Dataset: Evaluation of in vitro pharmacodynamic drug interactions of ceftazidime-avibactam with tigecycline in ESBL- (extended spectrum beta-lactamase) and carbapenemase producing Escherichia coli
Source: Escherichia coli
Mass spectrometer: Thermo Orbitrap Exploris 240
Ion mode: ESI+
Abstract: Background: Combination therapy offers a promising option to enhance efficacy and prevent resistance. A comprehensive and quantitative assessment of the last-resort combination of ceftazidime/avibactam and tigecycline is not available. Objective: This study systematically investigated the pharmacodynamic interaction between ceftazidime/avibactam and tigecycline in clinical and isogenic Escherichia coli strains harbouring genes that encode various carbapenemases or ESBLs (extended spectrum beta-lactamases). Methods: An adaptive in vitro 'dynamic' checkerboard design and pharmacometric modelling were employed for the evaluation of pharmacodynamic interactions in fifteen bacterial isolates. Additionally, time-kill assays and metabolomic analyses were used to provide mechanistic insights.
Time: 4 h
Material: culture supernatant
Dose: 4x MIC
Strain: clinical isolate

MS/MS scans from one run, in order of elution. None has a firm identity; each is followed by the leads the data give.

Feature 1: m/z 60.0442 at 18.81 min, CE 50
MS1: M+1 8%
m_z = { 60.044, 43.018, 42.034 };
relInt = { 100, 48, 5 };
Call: The ion is C2H6NO+. Possibly formed in the source.
Annotated peaks: 42.034 C2H4N+ (H2O lost) | 43.018 C2H3O+ (NH3 lost) | 60.044 precursor

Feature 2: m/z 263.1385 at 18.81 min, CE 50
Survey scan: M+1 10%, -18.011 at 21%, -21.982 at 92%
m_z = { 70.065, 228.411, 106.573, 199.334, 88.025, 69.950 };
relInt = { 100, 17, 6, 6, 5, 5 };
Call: Ion C14H19N2O3+, likely [M+H]+ of C14H18N2O3; structure open. A better scan would help confirm this.
Candidates for C14H18N2O3 [M+H]+, with the chance of each: Prolylyphenylalanine, O=C(O)C(Cc1ccccc1)NC(=O)C1CCCN1, p=0.24 | not listed, p=0.76
Annotated peaks: 70.065 C4H8N+

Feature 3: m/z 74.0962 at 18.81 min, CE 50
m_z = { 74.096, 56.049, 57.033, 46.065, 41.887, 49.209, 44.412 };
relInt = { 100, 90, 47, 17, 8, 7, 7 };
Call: Ion C4H12N+, likely [M+H]+ of C4H11N; structure open. The spectrum may be mixed.

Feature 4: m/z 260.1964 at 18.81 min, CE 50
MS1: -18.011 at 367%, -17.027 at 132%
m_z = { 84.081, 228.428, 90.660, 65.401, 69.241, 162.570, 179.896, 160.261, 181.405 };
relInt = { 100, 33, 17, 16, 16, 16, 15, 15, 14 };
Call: The ion is C12H26N3O3+. A better scan would help confirm this. Much of the strong signal is not assigned to this ion.

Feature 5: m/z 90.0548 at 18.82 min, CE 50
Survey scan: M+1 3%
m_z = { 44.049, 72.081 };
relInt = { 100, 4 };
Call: Tentatively Alanine, CC(N)C(=O)O (C3H7NO2, [M+H]+). Likely class: Carboxylic acids and derivatives.
Candidates for C3H7NO2 [M+H]+, with the chance of each: Alanine, CC(N)C(=O)O, p=0.51 | Sarcosine, CNCC(=O)O, p=0.13 | not listed, p=0.36
Annotated peaks: 44.049 C2H6N+ (CH2O2 lost)

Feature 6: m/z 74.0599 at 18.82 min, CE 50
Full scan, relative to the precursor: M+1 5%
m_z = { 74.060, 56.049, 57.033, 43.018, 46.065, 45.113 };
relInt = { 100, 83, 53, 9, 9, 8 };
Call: Ion C3H8NO+, likely [M+H]+ of C3H7NO; structure open.
Candidates for C3H7NO [M+H]+, with the chance of each: Aminoacetone, CC(=O)CN, p=0.39 | Propanamide, CCC(N)=O, p=0.09 | 2-aminoprop-2-en-1-ol, C=C(N)CO, p=0.03 | not listed, p=0.49
Annotated peaks: 43.018 C2H3O+ (CH5N lost) | 46.065 C2H8N+ (CO lost) | 56.049 C3H6N+ (H2O lost) | 57.033 C3H5O+ (NH3 lost) | 74.060 precursor

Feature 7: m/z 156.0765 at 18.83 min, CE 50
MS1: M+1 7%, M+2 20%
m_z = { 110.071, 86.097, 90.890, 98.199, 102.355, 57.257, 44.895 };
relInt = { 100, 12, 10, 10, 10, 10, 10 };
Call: Ion C6H10N3O2+, likely [M+H]+ of C6H9N3O2; structure open.
Candidates for C6H9N3O2 [M+H]+, with the chance of each: histidine, NC(Cc1c[nH]cn1)C(=O)O, p=0.37 | not listed, p=0.63
Annotated peaks: 110.071 C5H8N3+ (CH2O2 lost)

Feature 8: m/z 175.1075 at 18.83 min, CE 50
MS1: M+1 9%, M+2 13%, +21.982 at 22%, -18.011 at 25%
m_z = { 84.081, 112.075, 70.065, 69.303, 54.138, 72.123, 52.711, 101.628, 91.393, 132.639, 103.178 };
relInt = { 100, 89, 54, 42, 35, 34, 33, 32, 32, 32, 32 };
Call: The ion is C7H15N2O3+. Much of the strong signal is not assigned to this ion.

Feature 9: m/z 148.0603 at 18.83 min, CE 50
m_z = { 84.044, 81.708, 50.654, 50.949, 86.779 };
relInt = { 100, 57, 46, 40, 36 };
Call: The ion is C5H10NO4+. A better scan would help confirm this. Much of the strong signal is not assigned to this ion. The spectrum may be mixed.

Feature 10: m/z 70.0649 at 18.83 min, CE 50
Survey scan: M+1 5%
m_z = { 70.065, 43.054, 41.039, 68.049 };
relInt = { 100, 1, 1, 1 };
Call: The ion is C4H8N+.
Annotated peaks: 41.039 C3H5+ (CH3N lost) | 43.054 C3H7+ (HCN lost) | 70.065 precursor

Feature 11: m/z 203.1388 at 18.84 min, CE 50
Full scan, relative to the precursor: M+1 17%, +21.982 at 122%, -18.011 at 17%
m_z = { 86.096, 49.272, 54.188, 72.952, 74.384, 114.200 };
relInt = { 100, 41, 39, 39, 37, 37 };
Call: Ion formula probably C9H19N2O3+. A better scan would help confirm this. Much of the strong signal is not assigned to this ion.

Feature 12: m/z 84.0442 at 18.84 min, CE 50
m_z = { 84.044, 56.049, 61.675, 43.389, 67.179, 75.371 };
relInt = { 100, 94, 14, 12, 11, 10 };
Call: The ion is C4H6NO+. A better scan would help confirm this. The spectrum may be mixed.
Annotated peaks: 56.049 C3H6N+ (CO lost) | 84.044 precursor

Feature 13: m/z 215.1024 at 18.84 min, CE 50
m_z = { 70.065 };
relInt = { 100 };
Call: Ion C9H15N2O4+, likely [M+H]+ of C9H14N2O4; structure open. Likely class: Carboxylic acids and derivatives. The spectrum may be mixed.
Annotated peaks: 70.065 C4H8N+

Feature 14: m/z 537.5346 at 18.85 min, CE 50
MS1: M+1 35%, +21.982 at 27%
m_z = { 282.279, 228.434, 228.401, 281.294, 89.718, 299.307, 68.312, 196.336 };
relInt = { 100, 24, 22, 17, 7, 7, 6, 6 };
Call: Ion C34H69N2O2+, likely [M+H]+ of C34H68N2O2; structure open. Likely class: Fatty Acyls.
Candidates for C34H68N2O2 [M+H]+, with the chance of each: N-[2-(hexadecanoylamino)ethyl]hexadecanamide, CCCCCCCCCCCCCCCC(=O)NCCNC(=O)CCCCCCCCCCCCCCC, p=0.56 | 2-hexyl-N-[2-(2-hexyldecanoylamino)ethyl]decanamide, CCCCCCCCC(CCCCCC)C(=O)NCCNC(=O)C(CCCCCC)CCCCCCCC, p=0.04 | not listed, p=0.40
Annotated peaks: 281.294 C18H37N2+ | 282.279 C18H36NO+

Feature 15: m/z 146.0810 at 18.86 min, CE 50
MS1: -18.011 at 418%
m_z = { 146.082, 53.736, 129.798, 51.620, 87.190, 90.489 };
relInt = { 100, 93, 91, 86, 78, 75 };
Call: The ion is C6H12NO3+. A better scan would help confirm this. Much of the strong signal is not assigned to this ion.

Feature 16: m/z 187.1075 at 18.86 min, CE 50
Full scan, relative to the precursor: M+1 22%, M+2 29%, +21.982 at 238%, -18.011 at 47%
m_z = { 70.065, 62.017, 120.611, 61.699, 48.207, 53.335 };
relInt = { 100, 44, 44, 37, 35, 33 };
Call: The ion is C8H15N2O3+. A better scan would help confirm this. Much of the strong signal is not assigned to this ion.
